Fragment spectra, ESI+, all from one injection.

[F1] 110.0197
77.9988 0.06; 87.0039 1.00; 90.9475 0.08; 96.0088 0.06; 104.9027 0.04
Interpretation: Likely magnesium adduct ion: MgC2H4N3O+. A better scan would help confirm this. Estimated probability 0.90. Observed at 438 s.

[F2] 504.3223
263.0459 0.20 C13H12O4P+; 319.1084 0.42 C17H20O4P+; 375.1711 1.00 C21H28O4P+; 431.2334 0.44 C25H36O4P+; 487.2959 0.26 C29H44O4P+
Interpretation: Tentatively CC(C)(C)c1cc2c(c(C(C)(C)C)c1)OP(=O)(O)Oc1c(cc(C(C)(C)C)cc1C(C)(C)C)C2 (C29H43O4P, [M+NH4]+). Estimated probability 0.63. Observed at 405 s.
Chance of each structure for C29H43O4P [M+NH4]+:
- CC(C)(C)c1cc2c(c(C(C)(C)C)c1)OP(=O)(O)Oc1c(cc(C(C)(C)C)cc1C(C)(C)C)C2 (0.63)
- none of these (0.37)

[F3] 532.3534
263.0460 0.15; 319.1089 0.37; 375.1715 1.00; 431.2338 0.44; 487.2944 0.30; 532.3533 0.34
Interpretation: Mass differences fit C2H7N to 487.2944. Formula candidates: C31H51NO4P+, score 0.29. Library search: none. Observed at 432 s.

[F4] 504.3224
263.0461 0.19 C13H12O4P+; 313.2729 0.08; 319.1086 0.39 C17H20O4P+; 375.1714 1.00 C21H28O4P+; 431.2337 0.44 C25H36O4P+; 487.2963 0.26 C29H44O4P+
Interpretation: Tentatively CC(C)(C)c1cc2c(c(C(C)(C)C)c1)OP(=O)(O)Oc1c(cc(C(C)(C)C)cc1C(C)(C)C)C2 (C29H43O4P, [M+NH4]+). Estimated probability 0.63. Observed at 411 s.
Chance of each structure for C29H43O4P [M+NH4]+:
- CC(C)(C)c1cc2c(c(C(C)(C)C)c1)OP(=O)(O)Oc1c(cc(C(C)(C)C)cc1C(C)(C)C)C2 (0.63)
- none of these (0.37)

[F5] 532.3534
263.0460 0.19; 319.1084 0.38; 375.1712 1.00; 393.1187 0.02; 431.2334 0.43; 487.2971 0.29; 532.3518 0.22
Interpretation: Best ion formula, uncertain: C31H48NO6+. The selected precursor is its M+2 isotope peak. Observed at 420 s.

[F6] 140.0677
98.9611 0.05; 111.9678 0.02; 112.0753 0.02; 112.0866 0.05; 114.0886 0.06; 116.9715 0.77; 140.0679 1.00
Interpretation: Reads as inorganic or metal-containing ion. A better scan would help confirm this. Estimated probability 0.78. Observed at 431 s.

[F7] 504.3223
263.0456 0.18 C13H12O4P+; 319.0738 0.03; 319.1086 0.35 C17H20O4P+; 375.1713 1.00 C21H28O4P+; 431.2339 0.51 C25H36O4P+; 487.2955 0.34 C29H44O4P+
Interpretation: Tentatively CC(C)(C)c1cc2c(c(C(C)(C)C)c1)OP(=O)(O)Oc1c(cc(C(C)(C)C)cc1C(C)(C)C)C2 (C29H43O4P, [M+NH4]+). Estimated probability 0.63. Observed at 431 s.
Chance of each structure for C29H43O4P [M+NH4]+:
- CC(C)(C)c1cc2c(c(C(C)(C)C)c1)OP(=O)(O)Oc1c(cc(C(C)(C)C)cc1C(C)(C)C)C2 (0.63)
- none of these (0.37)

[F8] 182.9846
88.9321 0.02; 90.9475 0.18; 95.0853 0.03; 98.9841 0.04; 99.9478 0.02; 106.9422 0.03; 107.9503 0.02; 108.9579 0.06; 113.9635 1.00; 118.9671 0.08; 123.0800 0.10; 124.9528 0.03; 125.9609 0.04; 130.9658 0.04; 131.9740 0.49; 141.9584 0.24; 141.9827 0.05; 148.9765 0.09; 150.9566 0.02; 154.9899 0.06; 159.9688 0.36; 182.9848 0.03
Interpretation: Reads as inorganic or metal-containing ion. Estimated probability 0.80. Observed at 433 s.

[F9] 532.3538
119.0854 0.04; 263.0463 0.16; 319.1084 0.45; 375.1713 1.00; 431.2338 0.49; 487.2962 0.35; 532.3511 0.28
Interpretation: Best ion formula, uncertain: C31H48NO6+. The selected precursor is its M+2 isotope peak. Observed at 414 s.

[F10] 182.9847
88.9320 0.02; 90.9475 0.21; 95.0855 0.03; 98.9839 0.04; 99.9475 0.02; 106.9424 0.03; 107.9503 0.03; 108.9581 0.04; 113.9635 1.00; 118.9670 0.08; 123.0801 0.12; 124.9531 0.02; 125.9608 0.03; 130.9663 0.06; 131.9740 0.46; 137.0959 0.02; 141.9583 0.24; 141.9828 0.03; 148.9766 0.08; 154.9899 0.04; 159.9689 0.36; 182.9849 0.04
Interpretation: Reads as inorganic or metal-containing ion. Estimated probability 0.80. Observed at 409 s.

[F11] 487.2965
263.0460 0.37 C13H12O4P+; 319.1085 0.48 C17H20O4P+; 375.1712 1.00 C21H28O4P+; 431.2335 0.19 C25H36O4P+; 487.2979 0.02 C29H44O4P+ precursor
Interpretation: Tentatively CC(C)(C)c1cc2c(c(C(C)(C)C)c1)OP(=O)(O)Oc1c(cc(C(C)(C)C)cc1C(C)(C)C)C2 (C29H43O4P, [M+H]+). Estimated probability 0.54. Observed at 406 s.
Chance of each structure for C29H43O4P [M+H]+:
- CC(C)(C)c1cc2c(c(C(C)(C)C)c1)OP(=O)(O)Oc1c(cc(C(C)(C)C)cc1C(C)(C)C)C2 (0.54)
- CC(C)(C)c1ccc2c(C(C)(C)C)c1Cc1c(C(C)(C)C)ccc(c1C(C)(C)C)OP(=O)(O)O2 (0.04)
- COP1(=O)Oc2c(cc(C(C)(C)C)cc2C(C)(C)C)-c2cc(C(C)(C)C)cc(C(C)(C)C)c2O1 (0.04)
- CC(C)(C)c1cc2c(c(C(C)(C)C)c1)Cc1c(cc(C(C)(C)C)cc1C(C)(C)C)OP(=O)(O)O2 (0.04)
- none of these (0.34)

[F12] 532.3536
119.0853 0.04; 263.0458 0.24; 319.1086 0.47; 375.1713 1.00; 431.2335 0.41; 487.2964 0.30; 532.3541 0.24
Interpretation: Best ion formula, uncertain: C31H48NO6+. The selected precursor is its M+2 isotope peak. Observed at 408 s.

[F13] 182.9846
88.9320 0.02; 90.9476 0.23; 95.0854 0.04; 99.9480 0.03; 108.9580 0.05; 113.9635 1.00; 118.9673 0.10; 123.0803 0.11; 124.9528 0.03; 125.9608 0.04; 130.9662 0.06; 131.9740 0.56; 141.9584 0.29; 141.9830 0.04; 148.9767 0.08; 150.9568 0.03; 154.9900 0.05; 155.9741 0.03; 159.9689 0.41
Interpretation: Reads as inorganic or metal-containing ion. Estimated probability 0.80. Observed at 418 s.

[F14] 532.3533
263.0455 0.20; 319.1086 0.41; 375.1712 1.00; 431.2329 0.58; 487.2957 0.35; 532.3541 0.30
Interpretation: Mass differences fit C2H7N to 487.2957. Formula candidates: C31H51NO4P+, score 0.80. Top candidate: [M+H]+ of C31H50NO4P. Under C31H51NO4P+: main product ions: 487.2957 C29H44O4P+, 431.2329 C25H36O4P+, 375.1712 C21H28O4P+, 319.1086 C17H20O4P+, 263.0455 C13H12O4P+. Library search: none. Observed at 425 s.

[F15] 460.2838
80.9478 0.03; 89.0597 0.03; 93.0689 0.01; 95.0855 0.02 C7H11+; 97.1010 0.02 C7H13+; 109.1010 0.01; 119.0853 0.38 C9H11+; 123.0803 0.02; 135.0803 0.03 C9H11O+; 162.0918 0.02 C10H12NO+; 195.1383 0.07 C12H19O2+; 246.2981 0.01; 304.7552 0.01; 327.1428 0.02; 359.0566 0.01; 398.4429 0.02; 417.2291 0.12 C27H31NO3+•; 418.2389 0.08 C27H32NO3+; 432.2916 0.07; 442.2762 0.02; 445.2598 0.05 C29H35NO3+•; 460.2851 1.00 C30H38NO3+ precursor
Interpretation: Best ion formula, uncertain: C30H38NO3+. A better scan would help confirm this. Estimated probability 0.76. Observed at 406 s.

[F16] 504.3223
263.0459 0.22 C13H12O4P+; 305.0918 0.04; 319.1085 0.43 C17H20O4P+; 346.1633 0.08; 347.1667 0.12; 361.1562 0.05 C20H26O4P+; 375.1711 1.00 C21H28O4P+; 401.2225 0.03; 402.2267 0.22; 403.2297 0.43; 417.2180 0.10 C24H34O4P+; 431.2337 0.43 C25H36O4P+; 458.2891 0.03; 459.2922 0.22; 473.2789 0.07 C28H42O4P+; 487.2967 0.26 C29H44O4P+
Interpretation: Tentatively CC(C)(C)c1cc2c(c(C(C)(C)C)c1)OP(=O)(O)Oc1c(cc(C(C)(C)C)cc1C(C)(C)C)C2 (C29H43O4P, [M+NH4]+). A better scan would help confirm this. Estimated probability 0.57. Observed at 418 s.
Chance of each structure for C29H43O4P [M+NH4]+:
- CC(C)(C)c1cc2c(c(C(C)(C)C)c1)OP(=O)(O)Oc1c(cc(C(C)(C)C)cc1C(C)(C)C)C2 (0.57)
- none of these (0.43)

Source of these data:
Source: Homo sapiens
Acquired on: Q Exactive
Preparation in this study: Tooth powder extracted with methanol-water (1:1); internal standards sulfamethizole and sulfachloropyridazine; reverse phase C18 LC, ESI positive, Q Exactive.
Clinical group: no disease reported
Method: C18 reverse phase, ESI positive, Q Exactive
Material: tooth powder
Extract: methanol-water (1:1)
Title: phase2 1000 teeth
Repository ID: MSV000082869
